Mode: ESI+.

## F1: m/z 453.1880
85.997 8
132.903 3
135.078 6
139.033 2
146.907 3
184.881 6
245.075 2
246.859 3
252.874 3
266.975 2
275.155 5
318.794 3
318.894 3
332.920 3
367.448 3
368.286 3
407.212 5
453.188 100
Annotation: Ion formula probably C24H30NaO7+. Retention time: 18.2 min.

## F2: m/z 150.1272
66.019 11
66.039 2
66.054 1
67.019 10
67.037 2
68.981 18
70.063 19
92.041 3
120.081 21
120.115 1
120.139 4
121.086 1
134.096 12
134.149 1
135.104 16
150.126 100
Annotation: Ion formula probably C10H16N+. Retention time: 18.2 min.

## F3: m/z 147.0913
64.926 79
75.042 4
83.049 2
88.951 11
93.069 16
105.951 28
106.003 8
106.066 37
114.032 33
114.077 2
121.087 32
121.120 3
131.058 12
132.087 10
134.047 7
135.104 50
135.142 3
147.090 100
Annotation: Ion formula probably C9H11N2+. A better scan would help confirm this. Much of the strong signal is not assigned to this ion. Retention time: 18.2 min.

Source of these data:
Organism or sample type: Homo sapiens
Acquired on: 6540 Q-TOF LC/MS
Sample: time: 16 h; treatment: IL-12/IL-18 cytokines; material: MAIT cells (CD161+ TCR Va7.2+), intracellular extract
Title: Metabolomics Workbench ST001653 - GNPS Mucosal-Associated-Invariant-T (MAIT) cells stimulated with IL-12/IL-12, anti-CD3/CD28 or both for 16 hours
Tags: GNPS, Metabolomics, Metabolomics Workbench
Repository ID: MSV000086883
